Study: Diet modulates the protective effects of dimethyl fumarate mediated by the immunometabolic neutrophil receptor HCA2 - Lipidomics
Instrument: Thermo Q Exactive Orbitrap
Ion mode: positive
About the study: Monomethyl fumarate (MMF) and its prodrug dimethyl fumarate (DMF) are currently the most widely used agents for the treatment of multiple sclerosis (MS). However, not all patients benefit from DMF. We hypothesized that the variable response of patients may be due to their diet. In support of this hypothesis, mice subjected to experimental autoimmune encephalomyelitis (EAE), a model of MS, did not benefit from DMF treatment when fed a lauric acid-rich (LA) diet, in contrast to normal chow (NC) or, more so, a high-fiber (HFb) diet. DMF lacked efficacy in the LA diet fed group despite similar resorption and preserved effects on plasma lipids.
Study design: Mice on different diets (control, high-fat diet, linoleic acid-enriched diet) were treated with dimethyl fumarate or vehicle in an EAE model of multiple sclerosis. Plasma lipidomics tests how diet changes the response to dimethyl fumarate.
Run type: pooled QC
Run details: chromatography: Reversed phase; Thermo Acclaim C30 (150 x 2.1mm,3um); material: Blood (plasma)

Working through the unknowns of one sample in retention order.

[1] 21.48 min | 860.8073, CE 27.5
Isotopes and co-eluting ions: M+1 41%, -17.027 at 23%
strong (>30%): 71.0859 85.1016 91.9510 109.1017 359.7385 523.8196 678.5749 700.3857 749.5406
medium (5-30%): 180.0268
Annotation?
Ion formula probably C55H106NO5+. A better scan would help confirm this. Much of the strong signal is not assigned to this ion.

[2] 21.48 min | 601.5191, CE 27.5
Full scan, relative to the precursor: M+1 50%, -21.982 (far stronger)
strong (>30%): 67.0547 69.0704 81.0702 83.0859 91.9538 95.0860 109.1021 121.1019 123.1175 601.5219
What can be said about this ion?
Fragments with one fitting formula: 123.1175 C9H15+, 95.0860 C7H11+, 83.0859 C6H11+, 81.0702 C6H9+, 67.0547 C5H7+. Formula: undetermined. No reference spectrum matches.

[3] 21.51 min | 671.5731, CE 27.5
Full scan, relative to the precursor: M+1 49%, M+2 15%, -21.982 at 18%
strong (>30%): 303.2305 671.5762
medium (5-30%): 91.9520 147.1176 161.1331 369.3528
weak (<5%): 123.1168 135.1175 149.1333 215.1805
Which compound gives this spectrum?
Fragments: 303.2305 C18H32NaO2+, 161.1331 C12H17+, 149.1333 C11H17+, 147.1176 C11H15+. A weak lead: CE 18:2, C45H76O2, [M+Na]+.

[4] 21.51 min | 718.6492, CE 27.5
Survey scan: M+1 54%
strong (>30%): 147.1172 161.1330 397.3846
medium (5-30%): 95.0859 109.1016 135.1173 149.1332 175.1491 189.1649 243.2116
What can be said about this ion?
Likely SE 29:1/20:4, CCC=CCC=CCC=CCC=CCCCCCCC(=O)OC1CCC2(C)C(=CCC3C2CCC2(C)C(C(C)CCC(CC)C(C)C)CCC32)C1 or a close isomer (C49H80O2, [M+NH4]+).
Chance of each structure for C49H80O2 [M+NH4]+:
  SE 29:1/20:4, CCC=CCC=CCC=CCC=CCCCCCCC(=O)OC1CCC2(C)C(=CCC3C2CCC2(C)C(C(C)CCC(CC)C(C)C)CCC32)C1: 0.44
  CCCCCC=CC=CC=CC=CCCCCCCCC(=O)OC1CCC2(C)C(=CCC3C2CCC2(C)C(C(C)CCC(C)C(C)C)CCC32)C1: 0.06
  CCCCCCCCCC=CC=CC=CC=CC=CC(=O)OCCC(CCC(C)C1CCC2C3CCC4CCCCC4(C)C3CCC12C)C(C)C: 0.03
  none of these: 0.47

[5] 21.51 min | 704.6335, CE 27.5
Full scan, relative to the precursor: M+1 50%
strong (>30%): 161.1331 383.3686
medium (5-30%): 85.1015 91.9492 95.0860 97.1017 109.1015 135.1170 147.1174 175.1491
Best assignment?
Likely formula C48H78O2 ([M+NH4]+, ion C48H82NO2+).
Chance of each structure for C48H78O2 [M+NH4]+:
  CCCCCC=CCC=CCC=CCCCCCCC(=O)OC1CCC2(C)C(=CCC3C2CCC2(C)C(C(C)C=CC(C)C(C)C)CCC32)C1: 0.11
  CCC=CCC=CCC=CCC=CCCCCCC(=O)OC1CCC2(C)C(=CCC3C2CCC2(C)C(C(C)CCC(CC)C(C)C)CCC32)C1: 0.04
  none of these: 0.85

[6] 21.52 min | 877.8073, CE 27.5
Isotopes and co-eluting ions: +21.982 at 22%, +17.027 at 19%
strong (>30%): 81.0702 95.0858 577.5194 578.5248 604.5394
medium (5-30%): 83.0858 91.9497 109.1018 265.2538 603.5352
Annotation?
Ion formula probably C55H106NO6+.

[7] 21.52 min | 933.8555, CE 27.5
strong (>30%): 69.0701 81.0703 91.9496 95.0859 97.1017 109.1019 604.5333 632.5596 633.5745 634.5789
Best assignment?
Ion formula probably C58H113N2O6+. Another ion of the same compound would help confirm this.

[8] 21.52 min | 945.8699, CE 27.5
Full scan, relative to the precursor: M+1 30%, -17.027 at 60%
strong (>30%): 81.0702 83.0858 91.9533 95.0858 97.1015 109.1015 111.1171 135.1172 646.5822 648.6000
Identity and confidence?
Ion formula C60H114NO6+; adduct and structure open. Class: Glycerolipids. What was isolated is the M+1 isotope of that ion.

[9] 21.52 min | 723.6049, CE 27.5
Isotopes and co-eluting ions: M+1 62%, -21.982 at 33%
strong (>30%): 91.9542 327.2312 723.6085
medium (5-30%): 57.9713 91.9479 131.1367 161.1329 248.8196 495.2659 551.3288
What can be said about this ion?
Likely SE 29:1/20:4, CCC=CCC=CCC=CCC=CCCCCCCC(=O)OC1CCC2(C)C(=CCC3C2CCC2(C)C(C(C)CCC(CC)C(C)C)CCC32)C1 or a close isomer (C49H80O2, [M+Na]+). Class: Steroids and steroid derivatives. Another ion of the same compound would help confirm this.

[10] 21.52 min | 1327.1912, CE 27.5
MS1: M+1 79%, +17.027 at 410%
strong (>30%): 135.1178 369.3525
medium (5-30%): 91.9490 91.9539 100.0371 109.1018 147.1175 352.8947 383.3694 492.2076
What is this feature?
Fragments with one fitting formula: 147.1175 C11H15+, 135.1178 C10H15+, 109.1018 C8H13+. Formula: undetermined. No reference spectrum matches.

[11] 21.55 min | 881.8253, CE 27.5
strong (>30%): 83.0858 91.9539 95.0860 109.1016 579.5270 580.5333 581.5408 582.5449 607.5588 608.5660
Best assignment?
Ion formula probably C54H109N2O6+. Another ion of the same compound would help confirm this.

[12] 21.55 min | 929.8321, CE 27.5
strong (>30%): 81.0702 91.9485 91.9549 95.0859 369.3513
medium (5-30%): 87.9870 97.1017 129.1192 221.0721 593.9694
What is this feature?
Ion formula C59H110NO6+; adduct and structure open. What was isolated is the M+1 isotope of that ion.

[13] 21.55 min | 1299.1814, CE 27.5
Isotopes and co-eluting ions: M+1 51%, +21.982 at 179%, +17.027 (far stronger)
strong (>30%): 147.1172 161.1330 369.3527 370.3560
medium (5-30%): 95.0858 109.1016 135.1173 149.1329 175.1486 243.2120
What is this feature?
Fragments with one fitting formula: 161.1330 C12H17+, 147.1172 C11H15+, 135.1173 C10H15+, 109.1016 C8H13+, 95.0858 C7H11+. Formula: undetermined. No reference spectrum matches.

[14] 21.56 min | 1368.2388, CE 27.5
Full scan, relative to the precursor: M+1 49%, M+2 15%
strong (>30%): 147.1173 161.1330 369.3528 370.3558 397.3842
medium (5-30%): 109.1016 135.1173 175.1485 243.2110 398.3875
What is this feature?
Fragments with one fitting formula: 161.1330 C12H17+, 147.1173 C11H15+, 135.1173 C10H15+, 109.1016 C8H13+. Formula: undetermined. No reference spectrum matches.

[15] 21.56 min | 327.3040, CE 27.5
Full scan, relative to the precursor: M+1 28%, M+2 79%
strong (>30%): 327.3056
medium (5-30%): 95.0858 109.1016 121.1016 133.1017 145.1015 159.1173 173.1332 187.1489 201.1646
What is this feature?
Assigned ions: 201.1646 C15H21+, 173.1332 C13H17+, 159.1173 C12H15+, 145.1015 C11H13+. Ion formula probably C24H39+.

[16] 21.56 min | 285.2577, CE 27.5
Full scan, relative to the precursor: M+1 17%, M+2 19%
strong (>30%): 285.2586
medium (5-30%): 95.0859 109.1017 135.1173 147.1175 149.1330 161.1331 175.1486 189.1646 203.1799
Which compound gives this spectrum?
Ion formula probably C21H33+.

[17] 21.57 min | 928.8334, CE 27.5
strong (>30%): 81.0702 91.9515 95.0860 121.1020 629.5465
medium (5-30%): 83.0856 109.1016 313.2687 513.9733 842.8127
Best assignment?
Ion formula C59H110NO6+; adduct and structure open.

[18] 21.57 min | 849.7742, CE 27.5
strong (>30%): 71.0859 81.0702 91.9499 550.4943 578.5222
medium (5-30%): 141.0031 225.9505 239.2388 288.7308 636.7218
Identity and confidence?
Ion formula probably C53H102NO6+. What was isolated is the M+1 isotope of that ion.

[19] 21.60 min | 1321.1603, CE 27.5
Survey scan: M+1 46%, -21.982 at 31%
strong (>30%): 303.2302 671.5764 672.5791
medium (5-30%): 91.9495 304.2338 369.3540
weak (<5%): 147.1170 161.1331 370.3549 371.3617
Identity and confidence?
Ion formula probably C90H152NaO4+. What was isolated is the M+1 isotope of that ion.

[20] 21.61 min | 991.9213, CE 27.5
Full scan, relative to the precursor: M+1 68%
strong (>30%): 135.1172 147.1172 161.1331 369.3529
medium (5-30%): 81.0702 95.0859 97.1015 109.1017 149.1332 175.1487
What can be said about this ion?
Fragments with one fitting formula: 161.1331 C12H17+, 147.1172 C11H15+, 135.1172 C10H15+, 109.1017 C8H13+, 95.0859 C7H11+. Formula: undetermined. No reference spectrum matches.

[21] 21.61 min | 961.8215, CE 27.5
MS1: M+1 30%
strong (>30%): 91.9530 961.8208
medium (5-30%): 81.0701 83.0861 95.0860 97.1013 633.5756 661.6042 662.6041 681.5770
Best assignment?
Ion formula probably C61H110NaO6+. Class: Glycerolipids. A better scan would help confirm this.

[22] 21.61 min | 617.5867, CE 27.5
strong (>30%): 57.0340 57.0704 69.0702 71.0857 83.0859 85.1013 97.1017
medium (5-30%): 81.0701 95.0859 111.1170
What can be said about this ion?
Fragments with one fitting formula: 85.1013 C6H13+, 83.0859 C6H11+, 71.0857 C5H11+, 69.0702 C5H9+, 57.0704 C4H9+. Tentative formulas, best first: C41H77O3+ (85% of fragment height); C36H77N2O5+ (89% of fragment height). Top candidate: [M+H]+ of C41H76O3. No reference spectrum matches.

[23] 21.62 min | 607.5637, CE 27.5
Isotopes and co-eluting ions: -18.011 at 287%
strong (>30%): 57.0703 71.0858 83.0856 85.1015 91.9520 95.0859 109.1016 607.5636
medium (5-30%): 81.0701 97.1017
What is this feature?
Main product ions: 95.0859 C7H11+, 71.0858 C5H11+, 57.0703 C4H9+. Ion formula C39H75O4+; adduct and structure open. Class: Glycerolipids.

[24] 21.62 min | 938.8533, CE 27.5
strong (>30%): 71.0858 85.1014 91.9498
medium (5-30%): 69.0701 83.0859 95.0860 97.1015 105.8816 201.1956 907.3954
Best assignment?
Ion formula probably C61H112NO5+. Another ion of the same compound would help confirm this.

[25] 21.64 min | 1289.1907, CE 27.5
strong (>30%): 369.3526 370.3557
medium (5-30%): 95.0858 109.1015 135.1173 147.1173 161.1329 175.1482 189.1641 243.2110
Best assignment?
Fragments with one fitting formula: 161.1329 C12H17+, 147.1173 C11H15+, 135.1173 C10H15+, 109.1015 C8H13+, 95.0858 C7H11+. Formula: undetermined. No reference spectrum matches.

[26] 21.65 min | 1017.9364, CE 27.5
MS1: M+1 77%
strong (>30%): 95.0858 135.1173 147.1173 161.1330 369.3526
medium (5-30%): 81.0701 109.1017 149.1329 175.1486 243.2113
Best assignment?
Fragments with one fitting formula: 161.1330 C12H17+, 147.1173 C11H15+, 135.1173 C10H15+, 109.1017 C8H13+, 95.0858 C7H11+. Formula: undetermined. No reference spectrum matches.

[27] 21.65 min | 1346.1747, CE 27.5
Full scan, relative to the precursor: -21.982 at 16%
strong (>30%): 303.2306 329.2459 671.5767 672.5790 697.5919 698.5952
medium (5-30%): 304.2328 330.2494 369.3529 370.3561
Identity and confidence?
Ion formula probably C94H153O4+. Another ion of the same compound would help confirm this. Much of the strong signal is not assigned to this ion.

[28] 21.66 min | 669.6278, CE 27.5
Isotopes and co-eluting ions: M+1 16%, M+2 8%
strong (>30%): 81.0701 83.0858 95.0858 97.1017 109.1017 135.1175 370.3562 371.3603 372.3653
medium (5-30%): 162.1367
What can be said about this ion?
Fragments with one fitting formula: 135.1175 C10H15+, 109.1017 C8H13+, 97.1017 C7H13+, 95.0858 C7H11+, 81.0701 C6H9+. Formula: undetermined. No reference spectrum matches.

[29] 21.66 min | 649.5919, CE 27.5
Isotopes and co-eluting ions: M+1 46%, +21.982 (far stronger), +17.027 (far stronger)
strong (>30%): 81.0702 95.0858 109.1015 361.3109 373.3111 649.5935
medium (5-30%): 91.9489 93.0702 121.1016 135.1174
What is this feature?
Fragments: 373.3111 C25H41O2+, 361.3109 C24H41O2+, 95.0858 C7H11+, 81.0702 C6H9+. A weak lead: CE 18:2, C45H76O2, [M+H]+.

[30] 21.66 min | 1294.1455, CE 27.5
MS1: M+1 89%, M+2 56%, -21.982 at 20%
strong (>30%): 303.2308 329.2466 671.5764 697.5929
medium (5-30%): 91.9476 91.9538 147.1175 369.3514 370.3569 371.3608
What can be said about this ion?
Fragments with one fitting formula: 147.1175 C11H15+. Formula: undetermined. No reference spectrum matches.
